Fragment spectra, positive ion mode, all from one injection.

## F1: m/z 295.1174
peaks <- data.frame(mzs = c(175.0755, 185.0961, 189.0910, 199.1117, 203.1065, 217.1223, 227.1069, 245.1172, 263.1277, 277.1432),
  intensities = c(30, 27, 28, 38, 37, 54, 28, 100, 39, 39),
  ion = c("C11H11O2+ loss of C4H8O4", "C13H13O+ loss of C2H6O5", "C12H13O2+ loss of C3H6O4", "C14H15O+ loss of CH4O5", "C13H15O2+ loss of C2H4O4", "C14H17O2+ loss of CH2O4", NA, NA, NA, NA))
Result: The ion is C15H19O6+. Retention time: 388 s.

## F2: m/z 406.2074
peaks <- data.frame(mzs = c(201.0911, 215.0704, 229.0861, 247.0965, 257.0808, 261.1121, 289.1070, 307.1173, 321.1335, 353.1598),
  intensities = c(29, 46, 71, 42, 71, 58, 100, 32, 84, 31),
  ion = c("C13H13O2+", "C13H11O3+ loss of C5H21NO6", NA, NA, NA, "C15H17O4+ loss of C3H15NO5", "C16H17O5+ loss of C2H15NO4", "C16H19O6+ loss of C2H13NO3", "C17H21O6+ loss of CH11NO3", "C18H25O7+ loss of 2 H2O + NH3"))
Result: Likely formula C18H28O9 ([M+NH4]+, ion C18H32NO9+). Retention time: 363 s.

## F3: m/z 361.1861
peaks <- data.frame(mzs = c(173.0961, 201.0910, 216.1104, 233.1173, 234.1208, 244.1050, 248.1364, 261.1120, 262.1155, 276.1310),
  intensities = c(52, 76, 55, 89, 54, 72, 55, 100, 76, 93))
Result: Likely formula C17H28O8 ([M+H]+, ion C17H29O8+). Some main peaks are unassigned, so the spectrum may be mixed. Retention time: 384 s.

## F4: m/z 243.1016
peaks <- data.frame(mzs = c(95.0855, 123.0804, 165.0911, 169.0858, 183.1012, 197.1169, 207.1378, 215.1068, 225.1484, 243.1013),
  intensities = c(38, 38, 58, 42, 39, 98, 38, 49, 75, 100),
  ion = c("C7H11+ loss of C8H4O3", "C8H11O+ loss of C7H4O2", NA, NA, NA, NA, NA, "C14H15O2+ loss of CO", NA, "C15H15O3+ precursor"))
Result: Ion formula probably C15H15O3+. Retention time: 371 s.

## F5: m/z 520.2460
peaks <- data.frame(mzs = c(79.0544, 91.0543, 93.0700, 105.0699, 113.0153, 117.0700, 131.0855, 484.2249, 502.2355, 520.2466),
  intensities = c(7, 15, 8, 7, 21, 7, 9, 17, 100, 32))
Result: Neutral losses: H2O to 502.2355, 2 H2O to 484.2249. Candidate ion formulas, none certain: C27H39NO7P+ 0.80; C32H35NNaO4+ 0.11. If right, neutral C27H38NO7P, [M+H]+. Under C27H39NO7P+: fragment formulas: 502.2355 C27H37NO6P+, 484.2249 C27H35NO5P+, 131.0855 C10H11+, 117.0700 C9H9+, 105.0699 C8H9+, 93.0700 C7H9+, 91.0543 C7H7+, 79.0544 C6H7+. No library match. Retention time: 383 s.

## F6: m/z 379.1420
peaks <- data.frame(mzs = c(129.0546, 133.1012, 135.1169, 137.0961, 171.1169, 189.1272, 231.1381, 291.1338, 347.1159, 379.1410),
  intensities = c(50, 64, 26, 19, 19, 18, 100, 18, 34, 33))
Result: Neutral losses: CH4O to 347.1159. Fragments with one fitting formula: 171.1169 C13H15+, 137.0961 C9H13O+, 135.1169 C10H15+, 133.1012 C10H13+, 129.0546 C6H9O3+. Candidate ion formulas, none certain: C19H24ClN2O4+ 0.24. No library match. Retention time: 357 s.

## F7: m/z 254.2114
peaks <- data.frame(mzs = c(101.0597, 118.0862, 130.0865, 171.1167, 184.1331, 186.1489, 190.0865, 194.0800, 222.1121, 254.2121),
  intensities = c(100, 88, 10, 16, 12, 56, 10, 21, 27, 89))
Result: Neutral losses: C5H8 to 186.1489. Fragments with one fitting formula: 130.0865 C6H12NO2+, 118.0862 C5H12NO2+, 101.0597 C5H9O2+. Candidate ion formulas, none certain: C15H28NO2+ 0.37. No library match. Retention time: 350 s.

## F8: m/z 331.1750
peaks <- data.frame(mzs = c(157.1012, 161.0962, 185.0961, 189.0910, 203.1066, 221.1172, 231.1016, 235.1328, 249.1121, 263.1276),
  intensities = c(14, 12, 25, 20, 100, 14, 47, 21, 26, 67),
  ion = c("C12H13+ loss of C4H14O7", "C11H13O+ loss of C5H14O6", "C13H13O+ loss of C3H14O6", NA, "C13H15O2+ loss of C3H12O5", "C13H17O3+ loss of C3H10O4", "C14H15O3+ loss of C2H12O4", "C14H19O3+ loss of C2H8O4", "C14H17O4+ loss of C2H10O3", "C15H19O4+ loss of CH8O3"))
Result: Likely formula C16H26O7 ([M+H]+, ion C16H27O7+). Retention time: 349 s.

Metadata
Source given for the study: environmental samples
Mass spectrometer: Q Exactive
Method: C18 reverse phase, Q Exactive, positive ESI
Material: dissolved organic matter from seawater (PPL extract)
Extract: solid phase extraction (PPL), methanol
Study: Lab ETNP 2017 and 2018
Tags: DOM, marine metabolomes
